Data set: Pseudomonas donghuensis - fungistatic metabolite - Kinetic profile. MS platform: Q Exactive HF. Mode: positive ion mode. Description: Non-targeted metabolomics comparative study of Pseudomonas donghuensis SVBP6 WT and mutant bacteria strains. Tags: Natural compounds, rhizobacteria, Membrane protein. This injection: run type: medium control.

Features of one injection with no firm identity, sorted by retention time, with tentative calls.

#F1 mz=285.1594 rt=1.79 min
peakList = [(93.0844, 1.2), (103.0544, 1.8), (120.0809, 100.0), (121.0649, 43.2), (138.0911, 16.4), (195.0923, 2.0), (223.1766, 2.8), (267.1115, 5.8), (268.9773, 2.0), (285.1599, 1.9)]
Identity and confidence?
Tentatively 2-amino-N-[2-(4-hydroxyphenyl)ethyl]-3-phenylpropanamide, NC(Cc1ccccc1)C(=O)NCCc1ccc(O)cc1 (C17H20N2O2, [M+H]+). Likely class: Carboxylic acids and derivatives. Estimated probability 0.63.
Possible structures for C17H20N2O2 [M+H]+ (probability): 2-amino-N-[2-(4-hydroxyphenyl)ethyl]-3-phenylpropanamide, NC(Cc1ccccc1)C(=O)NCCc1ccc(O)cc1 (63%); none of these (37%)
Assigned peaks: 120.0809 C8H10N+ loss of C9H11NO2; 121.0649 C8H9O+ loss of C9H12N2O; 138.0911 C8H12NO+ loss of C9H9NO; 285.1599 C17H21N2O2+ (precursor)

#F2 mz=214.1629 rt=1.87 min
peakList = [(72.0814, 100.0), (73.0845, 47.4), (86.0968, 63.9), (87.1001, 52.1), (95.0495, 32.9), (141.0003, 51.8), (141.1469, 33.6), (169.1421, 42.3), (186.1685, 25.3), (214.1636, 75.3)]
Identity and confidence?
Precursor loses CO to 186.1685, CH3NO to 169.1421. By mass alone: 86.0968 C5H12N+. Commonly read as 86.0968 (leucine or isoleucine immonium), though other structures fit.

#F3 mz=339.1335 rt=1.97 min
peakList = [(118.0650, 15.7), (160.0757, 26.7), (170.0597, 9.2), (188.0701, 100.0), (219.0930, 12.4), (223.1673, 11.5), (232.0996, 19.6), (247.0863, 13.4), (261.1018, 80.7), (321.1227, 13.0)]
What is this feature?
Ion C19H19N2O4+, likely [M+H]+ of C19H18N2O4; structure open. Estimated probability 0.88.
Assigned peaks: 118.0650 C8H8N+; 160.0757 C10H10NO+ loss of C9H9NO3; 170.0597 C11H8NO+ loss of C8H11NO3; 188.0701 C11H10NO2+ loss of C8H9NO2; 232.0996 C16H12N2+•; 247.0863 C16H11N2O+ loss of C3H8O3; 261.1018 C17H13N2O+ loss of C2H6O3
